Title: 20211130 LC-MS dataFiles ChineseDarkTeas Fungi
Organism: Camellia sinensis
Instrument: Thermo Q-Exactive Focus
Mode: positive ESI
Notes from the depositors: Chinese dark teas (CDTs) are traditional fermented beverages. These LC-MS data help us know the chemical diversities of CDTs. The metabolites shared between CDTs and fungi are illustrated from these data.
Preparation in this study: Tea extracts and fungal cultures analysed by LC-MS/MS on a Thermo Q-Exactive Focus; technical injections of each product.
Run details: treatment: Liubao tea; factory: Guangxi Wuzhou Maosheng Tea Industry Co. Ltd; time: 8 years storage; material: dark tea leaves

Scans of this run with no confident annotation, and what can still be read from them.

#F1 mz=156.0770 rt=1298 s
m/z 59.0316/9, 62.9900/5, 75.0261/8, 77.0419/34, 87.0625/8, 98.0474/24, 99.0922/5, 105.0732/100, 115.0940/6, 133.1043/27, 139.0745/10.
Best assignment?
Tentative composition C6H10N3O2+. A better scan would help confirm this. Some main peaks are unassigned, so the spectrum may be mixed.

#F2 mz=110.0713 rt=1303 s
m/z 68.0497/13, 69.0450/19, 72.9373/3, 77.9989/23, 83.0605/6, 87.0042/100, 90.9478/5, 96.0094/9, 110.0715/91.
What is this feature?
Ion C5H8N3+, likely [M+H]+ of C5H7N3; structure open. Some main peaks are unassigned, so the spectrum may be mixed.

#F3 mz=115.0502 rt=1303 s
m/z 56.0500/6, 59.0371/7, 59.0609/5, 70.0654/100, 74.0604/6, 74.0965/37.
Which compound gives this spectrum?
Fragment formulas: 59.0609 C2H7N2+, 56.0500 C3H6N+. Ion formula C4H7N2O2+; adduct and structure open.

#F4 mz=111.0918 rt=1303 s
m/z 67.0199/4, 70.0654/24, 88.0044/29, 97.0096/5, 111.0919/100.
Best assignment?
Ion formula C6H11N2+; adduct and structure open.

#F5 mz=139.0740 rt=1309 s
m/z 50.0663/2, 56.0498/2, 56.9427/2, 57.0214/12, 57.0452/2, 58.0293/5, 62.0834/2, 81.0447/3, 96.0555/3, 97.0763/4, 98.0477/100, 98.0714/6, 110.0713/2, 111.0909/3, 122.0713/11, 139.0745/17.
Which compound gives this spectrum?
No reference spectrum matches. Formula: undetermined. By mass alone: 122.0713 C6H8N3+, 98.0714 C4H8N3+.

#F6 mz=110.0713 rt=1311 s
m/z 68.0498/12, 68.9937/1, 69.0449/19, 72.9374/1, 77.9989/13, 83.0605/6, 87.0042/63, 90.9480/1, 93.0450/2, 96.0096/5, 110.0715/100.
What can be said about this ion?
Tentative composition C5H8N3+.

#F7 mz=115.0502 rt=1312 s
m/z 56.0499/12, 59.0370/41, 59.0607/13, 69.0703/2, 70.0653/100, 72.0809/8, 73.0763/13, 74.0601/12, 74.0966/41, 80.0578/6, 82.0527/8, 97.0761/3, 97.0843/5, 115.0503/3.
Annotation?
Tentative composition C4H7N2O2+.

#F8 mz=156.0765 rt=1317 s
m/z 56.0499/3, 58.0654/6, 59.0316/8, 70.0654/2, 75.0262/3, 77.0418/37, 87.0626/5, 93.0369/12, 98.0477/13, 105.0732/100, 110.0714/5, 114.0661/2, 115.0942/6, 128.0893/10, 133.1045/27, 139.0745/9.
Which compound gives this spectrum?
Tentative composition C6H10N3O2+. A better scan would help confirm this. Some main peaks are unassigned, so the spectrum may be mixed.

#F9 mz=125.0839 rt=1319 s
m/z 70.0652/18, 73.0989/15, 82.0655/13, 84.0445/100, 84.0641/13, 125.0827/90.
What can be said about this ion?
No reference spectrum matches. Formula: undetermined. By mass alone: 84.0445 C4H6NO+, 82.0655 C5H8N+, 70.0652 C4H8N+. Often a marker: 84.0445 (glutamate or glutamine fragment), 70.0652 (proline immonium); isomers are possible.

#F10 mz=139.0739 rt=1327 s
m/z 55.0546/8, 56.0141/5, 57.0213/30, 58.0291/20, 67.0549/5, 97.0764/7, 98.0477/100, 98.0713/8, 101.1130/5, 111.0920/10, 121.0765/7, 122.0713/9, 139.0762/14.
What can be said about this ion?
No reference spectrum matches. Formula: undetermined. By mass alone: 122.0713 C6H8N3+, 98.0713 C4H8N3+, 55.0546 C4H7+.

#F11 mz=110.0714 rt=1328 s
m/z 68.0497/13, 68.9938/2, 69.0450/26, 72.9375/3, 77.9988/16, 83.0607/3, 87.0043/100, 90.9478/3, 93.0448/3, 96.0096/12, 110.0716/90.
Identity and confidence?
Ion C5H8N3+, likely [M+H]+ of C5H7N3; structure open.

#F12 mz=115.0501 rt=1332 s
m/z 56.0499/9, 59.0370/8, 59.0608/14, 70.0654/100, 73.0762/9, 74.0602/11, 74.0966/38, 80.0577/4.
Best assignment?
Tentative composition C4H7N2O2+. A better scan would help confirm this.

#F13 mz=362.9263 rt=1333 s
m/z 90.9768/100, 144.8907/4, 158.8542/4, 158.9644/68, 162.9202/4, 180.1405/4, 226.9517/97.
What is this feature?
Likely inorganic or metal-containing ion. (p = 0.80)

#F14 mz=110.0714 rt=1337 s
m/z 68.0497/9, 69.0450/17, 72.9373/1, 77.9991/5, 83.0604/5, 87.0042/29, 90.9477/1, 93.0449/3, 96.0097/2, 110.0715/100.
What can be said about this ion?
Tentative composition C5H8N3+.

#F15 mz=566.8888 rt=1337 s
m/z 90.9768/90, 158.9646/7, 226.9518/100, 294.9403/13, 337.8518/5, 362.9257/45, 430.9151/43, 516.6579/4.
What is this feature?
Likely inorganic or metal-containing ion. (p = 0.80)

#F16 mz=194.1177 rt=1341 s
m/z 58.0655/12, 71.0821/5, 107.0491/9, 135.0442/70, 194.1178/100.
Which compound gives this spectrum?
Main product ions: 135.0442 C8H7O2+, 107.0491 C7H7O+, 58.0655 C3H8N+. [M]+ of C11H16NO2; a weak lead is (4-carboxyphenyl)methyl-trimethylazanium, C[N+](C)(C)Cc1ccc(C(=O)O)cc1 or something close to it. (p = 0.52).
Candidates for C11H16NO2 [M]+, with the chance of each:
  (4-carboxyphenyl)methyl-trimethylazanium, C[N+](C)(C)Cc1ccc(C(=O)O)cc1 (0.35)
  (3-carboxyphenyl)methyl-trimethylazanium, C[N+](C)(C)Cc1cccc(C(=O)O)c1 (0.06)
  something else (0.59)

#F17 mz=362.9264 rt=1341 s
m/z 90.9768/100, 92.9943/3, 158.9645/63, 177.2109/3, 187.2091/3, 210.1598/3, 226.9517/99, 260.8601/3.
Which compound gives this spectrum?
Likely inorganic or metal-containing ion. (p = 0.80)

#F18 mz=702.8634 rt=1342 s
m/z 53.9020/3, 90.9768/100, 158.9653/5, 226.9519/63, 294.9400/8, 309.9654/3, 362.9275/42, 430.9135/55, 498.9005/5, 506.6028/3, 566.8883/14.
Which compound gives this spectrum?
Likely salt cluster ion: C10H10O20Na11+. (p = 0.89)

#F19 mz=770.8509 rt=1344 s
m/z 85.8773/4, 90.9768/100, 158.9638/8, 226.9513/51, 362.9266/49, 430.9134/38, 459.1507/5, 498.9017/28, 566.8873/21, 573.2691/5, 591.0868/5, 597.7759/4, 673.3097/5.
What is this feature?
Likely salt cluster ion: C11H7O18F6Na10+. (p = 0.90)
